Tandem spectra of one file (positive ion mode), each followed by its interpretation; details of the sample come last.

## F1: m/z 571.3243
146.0568   7, 148.0732   50 C7H11NNaO+, 180.1015   13 C10H14NO2+, 202.0838   16 C10H13NNaO2+, 222.7458   6, 255.1848   6 C17H23N2+, 277.1683   11 C17H22N2Na+, 315.1671   17 C16H24N2NaO3+, 321.1566   41, 322.1648   69, 323.1734   52 C18H24N2NaO2+, 327.1703   6 C19H23N2O3+, 402.2511   16 C24H33N3NaO+ (C8H11NO3 lost), 446.2409   54 C25H33N3NaO3+ (C7H11NO lost), 447.2480   14 C25H34N3NaO3+•, 448.2571   41 C25H35N3NaO3+ (C7H9NO lost), 527.3347   5 C31H44N4NaO2+ (CO2 lost), 571.3255   100 precursor
Which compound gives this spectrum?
Ion formula probably C32H44N4NaO4+. Elutes at 225 s.

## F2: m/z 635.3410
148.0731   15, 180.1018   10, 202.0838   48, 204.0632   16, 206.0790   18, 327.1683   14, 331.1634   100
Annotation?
Candidate ion formulas, none certain: C33H48N4NaO7+ (89% of fragment height). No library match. Elutes at 225 s.

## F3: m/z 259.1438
94.0653   3 C6H8N+ (C9H11NO2 lost), 122.0604   10 C7H8NO+ (C8H11NO lost), 124.0758   5 C7H10NO+ (C8H9NO lost), 136.1124   10 C9H14N+ (C6H5NO2 lost), 138.0920   3 C8H12NO+ (C7H7NO lost), 189.1020   4 C11H13N2O+ (C4H6O lost), 203.1182   4 C12H15N2O+ (C3H4O lost), 203.1551   4 C13H19N2+ (C2O2 lost), 214.1227   4 C14H16NO+ (CH3NO lost), 216.1402   3, 224.1241   11, 231.1495   67 C14H19N2O+ (CO lost), 254.0695   4, 259.1445   100 precursor
Annotation?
Likely formula C15H18N2O2 ([M+H]+, ion C15H19N2O2+). Elutes at 228 s.
Candidates for C15H18N2O2 [M+H]+, with the chance of each: CCC1=C(C)C(=O)NC1=Cc1[nH]c(C=O)c(C)c1C 33%; none of these 67%

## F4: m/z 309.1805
55.0548   14 C4H7+, 83.0856   39 C6H11+, 108.0806   4 C7H10N+, 126.0914   100 C7H12NO+ (C9H13NO3 lost), 138.0914   5 C8H12NO+ (C8H13NO3 lost), 150.0909   4 C9H12NO+ (C7H13NO3 lost), 166.0864   41 C9H12NO2+ (C7H13NO2 lost), 168.1019   24 C9H14NO2+ (C7H11NO2 lost), 263.0817   5, 291.1702   63 C16H23N2O3+ (H2O lost)
Which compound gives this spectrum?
Ion formula probably C16H25N2O4+. This spectrum alone may not be enough to confirm it. Elutes at 230 s.

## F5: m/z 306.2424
69.0702   2 C5H9+, 80.0496   23 C5H6N+, 83.0856   2 C6H11+, 126.0914   1 C7H12NO+ (C12H20O lost), 127.0945   1, 138.0912   1 C8H12NO+ (C11H20O lost), 139.0940   1, 180.1019   21 C10H14NO2+ (C9H18 lost), 181.1054   28, 306.2428   100 precursor
Annotation?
Ion formula C19H32NO2+; adduct and structure open. Elutes at 230 s.
Candidates for C19H32NO2 [M]+, with the chance of each: 14-pyridin-1-ium-1-yltetradecanoic acid, O=C(O)CCCCCCCCCCCCC[n+]1ccccc1 27%; none of these 73%

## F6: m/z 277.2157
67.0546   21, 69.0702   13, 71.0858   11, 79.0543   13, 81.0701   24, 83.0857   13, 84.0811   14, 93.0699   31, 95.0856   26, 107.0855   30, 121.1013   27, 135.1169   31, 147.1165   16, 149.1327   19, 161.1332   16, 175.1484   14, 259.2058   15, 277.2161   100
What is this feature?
Losses from the precursor: H2O to 259.2058. Low-mass fragments fit 161.1332 C12H17+, 149.1327 C11H17+, 147.1165 C11H15+, 135.1169 C10H15+, 121.1013 C9H13+, 107.0855 C8H11+, 95.0856 C7H11+, 93.0699 C7H9+, 84.0811 C5H10N+, 83.0857 C6H11+, 81.0701 C6H9+, 79.0543 C6H7+, 71.0858 C5H11+, 69.0702 C5H9+, 67.0546 C5H7+. Possible markers: 84.0811 (lysine or pipecolate immonium). No confident formula. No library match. Elutes at 230 s.

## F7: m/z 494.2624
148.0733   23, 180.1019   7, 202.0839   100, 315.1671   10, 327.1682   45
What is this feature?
Candidate ion formulas, none certain: C26H37N3NaO5+ (85% of fragment height). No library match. Elutes at 238 s.

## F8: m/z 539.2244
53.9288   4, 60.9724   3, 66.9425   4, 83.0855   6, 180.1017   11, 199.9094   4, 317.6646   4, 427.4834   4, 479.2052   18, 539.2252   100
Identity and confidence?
Ion formula probably C28H36NaO9+. Elutes at 240 s.

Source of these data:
Species: Homo sapiens
Acquired on: Q Exactive
Study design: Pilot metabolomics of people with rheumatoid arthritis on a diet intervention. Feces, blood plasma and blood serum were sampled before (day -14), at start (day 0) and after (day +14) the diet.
Treatment: Rox diet
Time: 14 days before diet
Material: feces
Clinical group: rheumatoid arthritis
Data set: Pilot Data - Human Rheumatoid arthritis
Repository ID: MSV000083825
